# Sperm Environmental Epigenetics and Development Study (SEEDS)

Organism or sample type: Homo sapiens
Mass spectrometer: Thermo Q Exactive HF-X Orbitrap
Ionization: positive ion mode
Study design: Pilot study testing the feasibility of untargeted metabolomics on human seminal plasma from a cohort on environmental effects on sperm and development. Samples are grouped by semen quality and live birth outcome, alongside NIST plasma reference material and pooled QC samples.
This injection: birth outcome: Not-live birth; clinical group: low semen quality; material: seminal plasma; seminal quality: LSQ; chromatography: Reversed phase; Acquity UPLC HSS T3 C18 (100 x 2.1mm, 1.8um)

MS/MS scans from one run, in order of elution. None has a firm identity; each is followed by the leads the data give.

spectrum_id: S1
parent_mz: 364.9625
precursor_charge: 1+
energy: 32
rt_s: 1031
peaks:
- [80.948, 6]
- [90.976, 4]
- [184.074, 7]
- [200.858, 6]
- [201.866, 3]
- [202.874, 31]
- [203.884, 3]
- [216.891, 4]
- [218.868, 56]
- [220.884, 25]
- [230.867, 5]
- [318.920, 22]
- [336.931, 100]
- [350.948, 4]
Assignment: Likely inorganic or metal-containing ion. (p = 0.80) The spectrum may be mixed.

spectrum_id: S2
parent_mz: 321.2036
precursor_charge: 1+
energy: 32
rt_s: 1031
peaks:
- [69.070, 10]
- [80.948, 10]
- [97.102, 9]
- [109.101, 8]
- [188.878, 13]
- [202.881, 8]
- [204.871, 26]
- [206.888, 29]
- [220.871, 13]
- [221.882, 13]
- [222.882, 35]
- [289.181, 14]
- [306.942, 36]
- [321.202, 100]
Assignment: Low-mass fragments fit 97.102 C7H13+, 69.070 C5H9+. The spectrum may be mixed.

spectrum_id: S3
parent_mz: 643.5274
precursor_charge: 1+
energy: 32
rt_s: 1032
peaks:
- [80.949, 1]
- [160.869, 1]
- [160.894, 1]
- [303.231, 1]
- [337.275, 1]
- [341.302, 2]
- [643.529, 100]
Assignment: The ion is C39H72NaO5+.

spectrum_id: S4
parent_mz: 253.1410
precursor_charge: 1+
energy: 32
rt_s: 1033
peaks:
- [57.070, 7, "C4H9+"]
- [57.935, 7]
- [74.937, 26]
- [87.081, 43, "C5H11O+"]
- [98.984, 28]
- [141.055, 22, "C7H9O3+"]
- [175.006, 11]
- [179.107, 10, "C11H15O2+"]
- [197.117, 61, "C11H17O3+"]
- [210.884, 24]
- [211.883, 12]
- [221.117, 7]
- [228.894, 10]
- [253.142, 100, "C12H22NaO4+ precursor"]
Assignment: Ion formula probably C12H22NaO4+. This spectrum alone may not be enough to confirm it. (p = 0.66) The spectrum may be mixed.

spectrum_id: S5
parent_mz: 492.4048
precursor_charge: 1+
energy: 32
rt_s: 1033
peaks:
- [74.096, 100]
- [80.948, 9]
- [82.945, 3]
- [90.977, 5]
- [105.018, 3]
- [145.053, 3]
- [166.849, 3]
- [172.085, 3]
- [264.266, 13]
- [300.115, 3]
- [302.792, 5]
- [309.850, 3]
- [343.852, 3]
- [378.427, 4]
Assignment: Low-mass fragments fit 74.096 C4H12N+. Ranked ion formulas (unconfirmed): C30H54NO4+ (37% of fragment height).

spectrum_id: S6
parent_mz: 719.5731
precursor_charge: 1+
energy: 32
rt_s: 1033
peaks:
- [86.096, 9, "C5H12N+"]
- [125.000, 7, "C2H6O4P+"]
- [184.073, 100, "C5H15NO4P+"]
- [351.230, 16, "C17H36O5P+"]
- [719.573, 21, "C39H80N2O7P+ precursor"]
Assignment: Ion C39H80N2O7P+, likely [M+H]+ of C39H79N2O7P; structure open. (p = 0.85)

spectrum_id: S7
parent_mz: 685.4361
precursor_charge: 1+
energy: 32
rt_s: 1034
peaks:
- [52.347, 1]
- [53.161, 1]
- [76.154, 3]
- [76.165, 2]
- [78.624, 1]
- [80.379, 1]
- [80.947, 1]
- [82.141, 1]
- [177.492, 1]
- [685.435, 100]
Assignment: The ion is C42H63NaO4P+. Another ion of the same compound would help confirm this.

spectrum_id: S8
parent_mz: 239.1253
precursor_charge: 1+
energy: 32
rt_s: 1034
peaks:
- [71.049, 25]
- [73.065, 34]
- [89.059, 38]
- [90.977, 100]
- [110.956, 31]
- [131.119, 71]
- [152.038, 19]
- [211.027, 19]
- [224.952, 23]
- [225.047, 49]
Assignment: Low-mass fragments fit 131.119 C6H15N2O+, 73.065 C4H9O+, 71.049 C4H7O+. The spectrum may be mixed.

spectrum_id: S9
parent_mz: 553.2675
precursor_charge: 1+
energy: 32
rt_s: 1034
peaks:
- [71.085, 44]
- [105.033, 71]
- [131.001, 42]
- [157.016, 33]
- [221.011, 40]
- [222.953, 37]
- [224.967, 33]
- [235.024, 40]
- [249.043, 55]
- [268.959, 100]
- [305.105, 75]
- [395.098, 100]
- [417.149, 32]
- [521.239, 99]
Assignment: Low-mass fragments fit 71.085 C5H11+. The spectrum may be mixed.

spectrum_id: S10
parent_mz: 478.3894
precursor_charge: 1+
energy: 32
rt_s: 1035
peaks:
- [59.061, 7]
- [60.056, 8]
- [60.081, 100, "C3H10N+"]
- [80.948, 15]
- [90.977, 6]
- [219.866, 6]
Assignment: Ion formula probably C29H52NO4+. This scan alone may not settle the call. (p = 0.82)

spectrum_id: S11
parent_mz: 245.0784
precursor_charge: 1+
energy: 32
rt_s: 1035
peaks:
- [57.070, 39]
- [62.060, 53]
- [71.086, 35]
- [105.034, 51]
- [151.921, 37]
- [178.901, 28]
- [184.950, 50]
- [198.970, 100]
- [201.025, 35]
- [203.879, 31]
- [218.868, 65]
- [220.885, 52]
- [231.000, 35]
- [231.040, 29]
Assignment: Low-mass fragments fit 71.086 C5H11+, 62.060 C2H8NO+, 57.070 C4H9+. The spectrum may be mixed.

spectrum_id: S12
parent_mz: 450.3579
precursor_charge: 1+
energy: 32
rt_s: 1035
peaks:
- [57.070, 38, "C4H9+"]
- [71.086, 78, "C5H11+"]
- [80.948, 32]
- [85.101, 55, "C6H13+"]
- [149.024, 100, "C8H5O3+"]
- [223.920, 15]
- [303.805, 16]
- [317.820, 17]
Assignment: Ion C27H48NO4+, likely [M+NH4]+ of C27H44O4; structure open. Class: Benzene and substituted derivatives. (p = 0.95).
Possible structures for C27H44O4 [M+NH4]+ (probability): CC(C)CCCCCCCOC(=O)c1ccccc1C(=O)OCCCCCCC(C)C, p=11%; not listed, p=89%

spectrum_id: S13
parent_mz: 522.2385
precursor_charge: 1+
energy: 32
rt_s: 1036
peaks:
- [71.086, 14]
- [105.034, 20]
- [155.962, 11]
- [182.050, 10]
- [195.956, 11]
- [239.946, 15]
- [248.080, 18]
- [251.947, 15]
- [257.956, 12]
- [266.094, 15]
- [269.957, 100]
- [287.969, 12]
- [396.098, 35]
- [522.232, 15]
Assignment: Low-mass fragments fit 71.086 C5H11+.

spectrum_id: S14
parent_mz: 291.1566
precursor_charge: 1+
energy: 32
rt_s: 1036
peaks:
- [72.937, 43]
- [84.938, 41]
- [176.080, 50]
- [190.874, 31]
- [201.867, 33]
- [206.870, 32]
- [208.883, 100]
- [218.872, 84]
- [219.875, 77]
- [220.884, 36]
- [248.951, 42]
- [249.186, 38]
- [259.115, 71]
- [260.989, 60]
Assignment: Likely inorganic or metal-containing ion. (p = 0.80)

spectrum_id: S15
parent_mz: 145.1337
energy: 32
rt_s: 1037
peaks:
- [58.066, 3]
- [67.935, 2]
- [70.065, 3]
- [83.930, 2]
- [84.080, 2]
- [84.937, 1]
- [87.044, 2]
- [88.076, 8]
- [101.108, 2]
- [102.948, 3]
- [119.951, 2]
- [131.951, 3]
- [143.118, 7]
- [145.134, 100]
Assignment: Likely 2-(4-methylpiperazin-1-yl)ethanol, CN1CCN(CCO)CC1 (C7H16N2O, [M+H]+).
